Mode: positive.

{"spectrum": "F1", "prec_mz": 318.2023, "peak_list": [[60.045,11,"C2H6NO+"],[70.066,2],[72.081,15,"C4H10N+"],[86.097,43,"C5H12N+"],[87.056,10,"C3H7N2O+"],[114.092,4],[118.086,3],[128.107,8,"C7H14NO+"],[159.113,31,"C7H15N2O2+"],[173.128,100,"C8H17N2O2+"],[187.108,13,"C8H15N2O3+"],[201.123,38,"C9H17N2O3+"],[318.202,2,"precursor"]]}
ID: Tentatively Ser-Val-Leu, CC(C)CC(NC(=O)C(NC(=O)C(N)CO)C(C)C)C(=O)O or a related isomer (C14H27N3O5, [M+H]+). Likely class: Carboxylic acids and derivatives. Energy setting: 30.
Possible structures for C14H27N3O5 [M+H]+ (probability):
  Ser-Val-Ile, CCC(C)C(NC(=O)C(NC(=O)C(N)CO)C(C)C)C(=O)O 20%
  Ser-Val-Leu, CC(C)CC(NC(=O)C(NC(=O)C(N)CO)C(C)C)C(=O)O 15%
  Ser-Leu-Val, CC(C)CC(NC(=O)C(N)CO)C(=O)NC(C(=O)O)C(C)C 7%
  other 58%

{"spectrum": "F2", "prec_mz": 235.1651, "peak_list": [[110.072,2],[118.086,100,"C5H12NO2+"]]}
ID: Best ion formula, uncertain: C10H23N2O4+. Energy setting: 30.

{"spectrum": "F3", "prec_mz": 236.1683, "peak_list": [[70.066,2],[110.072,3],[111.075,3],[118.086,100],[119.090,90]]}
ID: Ion C10H23N2O4+, likely [M+H]+ of C10H22N2O4; structure open. What was isolated is the M+1 isotope of that ion. Energy setting: 30.

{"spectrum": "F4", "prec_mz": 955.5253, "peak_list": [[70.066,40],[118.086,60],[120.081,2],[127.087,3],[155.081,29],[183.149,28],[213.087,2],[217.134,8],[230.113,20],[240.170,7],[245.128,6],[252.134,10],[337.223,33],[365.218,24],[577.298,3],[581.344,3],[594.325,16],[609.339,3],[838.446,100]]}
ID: By mass alone: 155.081 C7H11N2O2+, 118.086 C5H12NO2+. Energy setting: 30.

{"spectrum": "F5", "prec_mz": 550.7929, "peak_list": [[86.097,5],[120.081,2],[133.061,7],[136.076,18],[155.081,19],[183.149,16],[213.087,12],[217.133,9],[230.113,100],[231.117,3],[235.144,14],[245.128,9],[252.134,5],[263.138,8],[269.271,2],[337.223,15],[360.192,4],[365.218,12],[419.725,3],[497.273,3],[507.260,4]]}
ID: By mass alone: 155.081 C7H11N2O2+, 136.076 C8H10NO+. Often a marker: 136.076 (tyrosine immonium); isomers are possible. Energy setting: 30.

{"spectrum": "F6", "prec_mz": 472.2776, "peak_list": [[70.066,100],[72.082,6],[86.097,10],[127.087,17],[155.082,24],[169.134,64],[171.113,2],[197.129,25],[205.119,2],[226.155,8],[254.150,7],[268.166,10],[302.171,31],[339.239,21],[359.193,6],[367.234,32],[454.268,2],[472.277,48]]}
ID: By mass alone: 169.134 C9H17N2O+, 155.082 C7H11N2O2+, 127.087 C6H11N2O+. Energy setting: 30.

{"spectrum": "F7", "prec_mz": 286.1762, "peak_list": [[70.066,44,"C4H8N+"],[72.081,21,"C4H10N+"],[86.097,9,"C5H12N+"],[116.071,100,"C5H10NO2+"],[127.087,21,"C6H11N2O+"],[143.118,36,"C7H15N2O+"],[155.081,16,"C7H11N2O2+"],[171.113,12,"C8H15N2O2+"],[187.108,7,"C8H15N2O3+"],[229.154,5,"C11H21N2O3+"],[286.176,7,"precursor"]]}
ID: Tentatively Ala-Val-Pro, CC(N)C(=O)NC(C(=O)N1CCCC1C(=O)O)C(C)C or a related isomer (C13H23N3O4, [M+H]+). Likely class: Carboxylic acids and derivatives. Energy setting: 30.
Possible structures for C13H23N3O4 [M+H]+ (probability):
  Ala-Val-Pro, CC(N)C(=O)NC(C(=O)N1CCCC1C(=O)O)C(C)C 51%
  Val-Ala-Pro, CC(NC(=O)C(N)C(C)C)C(=O)N1CCCC1C(=O)O 4%
  CC(C)CC(N)C(=O)NCC(=O)N1CCCC1C(=O)O 4%
  other 41%

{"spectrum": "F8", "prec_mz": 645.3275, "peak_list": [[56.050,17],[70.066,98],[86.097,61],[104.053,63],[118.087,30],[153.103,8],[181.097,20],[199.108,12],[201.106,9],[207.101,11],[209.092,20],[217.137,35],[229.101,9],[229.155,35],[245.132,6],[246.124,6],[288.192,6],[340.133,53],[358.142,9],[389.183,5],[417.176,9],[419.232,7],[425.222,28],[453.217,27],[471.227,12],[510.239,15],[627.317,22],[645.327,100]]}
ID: Precursor loses H2O to 627.317. By mass alone: 153.103 C8H13N2O+, 118.087 C5H12NO2+. Energy setting: 30.

{"spectrum": "F9", "prec_mz": 949.4375, "peak_list": [[70.066,59,"C4H8N+"],[171.076,8,"C7H11N2O3+"],[183.149,2],[219.080,5],[229.155,100,"C11H21N2O3+"],[475.222,40]]}
ID: Ion C40H69N8O14S2+, likely [2M+H]+ of C20H34N4O7S; structure open. This ion alone may not settle the call. Energy setting: 30.

{"spectrum": "F10", "prec_mz": 215.1392, "peak_list": [[55.055,4],[70.066,14,"C4H8N+"],[72.081,60,"C4H10N+"],[116.071,100,"C5H10NO2+"],[215.139,10,"precursor"]]}
ID: [M+H]+ of C10H18N2O3; probably Valylproline, CC(C)C(N)C(=O)N1CCCC1C(=O)O or a near isomer. Likely class: Carboxylic acids and derivatives. Energy setting: 30.
Possible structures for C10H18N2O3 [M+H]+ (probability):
  Valylproline, CC(C)C(N)C(=O)N1CCCC1C(=O)O 77%
  other 23%

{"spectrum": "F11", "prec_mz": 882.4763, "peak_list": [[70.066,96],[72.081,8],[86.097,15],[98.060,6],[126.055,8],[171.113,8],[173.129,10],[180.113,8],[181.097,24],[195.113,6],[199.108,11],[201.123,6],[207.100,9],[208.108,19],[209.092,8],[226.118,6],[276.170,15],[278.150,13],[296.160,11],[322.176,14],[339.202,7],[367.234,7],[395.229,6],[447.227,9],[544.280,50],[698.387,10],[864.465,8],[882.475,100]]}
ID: By mass alone: 173.129 C8H17N2O2+, 171.113 C8H15N2O2+, 126.055 C6H8NO2+, 98.060 C5H8NO+. Energy setting: 30.

{"spectrum": "F12", "prec_mz": 1001.5098, "peak_list": [[70.066,85,"C4H8N+"],[115.087,2],[120.081,13,"C8H10N+"],[127.087,6,"C6H11N2O+"],[133.061,2],[136.076,17,"C8H10NO+"],[155.082,45,"C7H11N2O2+"],[183.149,34,"C10H19N2O+"],[204.138,3],[211.144,3],[213.087,3],[217.134,9,"C13H17N2O+"],[230.113,25,"C9H16N3O4+"],[233.128,10,"C13H17N2O2+"],[240.171,9,"C12H22N3O2+"],[245.129,6,"C14H17N2O2+"],[252.134,14,"C12H18N3O3+"],[261.123,8,"C14H17N2O3+"],[301.191,4,"C18H25N2O2+"],[337.223,36],[365.218,18,"C18H29N4O4+"],[390.181,4,"C23H24N3O3+"],[408.191,2],[476.254,2],[484.292,3],[594.325,8],[744.409,2],[1001.509,100,"precursor"]]}
ID: Tentatively CCC(C)C(NC(=O)C1CCCN1C(=O)CNC(=O)C1CCCN1C(=O)C(Cc1ccccc1)NC(=O)C1CCCN1C(=O)C(N)Cc1ccc(O)cc1)C(=O)N1CCCC1C(=O)NC(CC(N)=O)C(=O)O or a related isomer (C50H68N10O12, [M+H]+). Energy setting: 30.
Possible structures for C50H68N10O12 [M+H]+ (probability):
  CCC(C)C(NC(=O)C1CCCN1C(=O)CNC(=O)C1CCCN1C(=O)C(Cc1ccccc1)NC(=O)C1CCCN1C(=O)C(N)Cc1ccc(O)cc1)C(=O)N1CCCC1C(=O)NC(CC(N)=O)C(=O)O 41%
  other 59%

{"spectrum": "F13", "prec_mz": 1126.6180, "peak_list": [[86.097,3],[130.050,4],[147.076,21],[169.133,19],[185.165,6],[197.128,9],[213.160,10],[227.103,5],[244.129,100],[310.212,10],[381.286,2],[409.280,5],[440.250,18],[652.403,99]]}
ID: By mass alone: 169.133 C9H17N2O+, 147.076 C5H11N2O3+. Energy setting: 30.

{"spectrum": "F14", "prec_mz": 698.4090, "peak_list": [[70.066,100,"C4H8N+"],[72.082,5,"C4H10N+"],[86.097,11,"C5H12N+"],[143.118,6,"C7H15N2O+"],[171.113,9,"C8H15N2O2+"],[183.149,56,"C10H19N2O+"],[199.108,12,"C9H15N2O3+"],[211.144,41,"C11H19N2O2+"],[215.139,10,"C10H19N2O3+"],[217.118,48,"C9H17N2O4+"],[226.119,2],[227.103,6,"C10H15N2O4+"],[268.166,13,"C13H22N3O3+"],[294.181,15,"C15H24N3O3+"],[300.156,5,"C13H22N3O5+"],[312.192,51,"C15H26N3O4+"],[318.166,23,"C13H24N3O6+"],[326.171,3],[365.218,4],[381.251,4],[383.229,11,"C18H31N4O5+"],[454.302,5],[457.266,8,"C21H37N4O7+"],[464.287,5],[482.297,63],[528.303,56,"C24H42N5O8+"],[680.400,2],[698.409,39,"precursor"]]}
ID: Ion C32H56N7O10+, likely [M+H]+ of C32H55N7O10; structure open. Energy setting: 30.

{"spectrum": "F15", "prec_mz": 513.3043, "peak_list": [[70.066,100,"C4H8N+"],[72.081,49,"C4H10N+"],[84.045,6,"C4H6NO+"],[86.097,5,"C5H12N+"],[99.056,5,"C4H7N2O+"],[101.071,2],[120.081,11,"C8H10N+"],[126.055,3],[141.066,6,"C6H9N2O2+"],[158.092,17,"C6H12N3O2+"],[171.149,9,"C9H19N2O+"],[183.149,4],[186.087,15,"C7H12N3O3+"],[195.113,3],[199.144,7,"C10H19N2O2+"],[217.133,6,"C13H17N2O+"],[226.118,8,"C10H16N3O3+"],[227.102,3],[229.155,97,"C11H21N2O3+"],[245.113,40,"C10H17N2O5+"],[245.128,6,"C14H17N2O2+"],[257.161,4,"C11H21N4O3+"],[267.145,3],[268.129,4,"C12H18N3O4+"],[285.156,25,"C12H21N4O4+"],[342.181,4],[455.265,6],[472.293,3]]}
ID: Best ion formula, uncertain: C23H41N6O7+. Energy setting: 30.
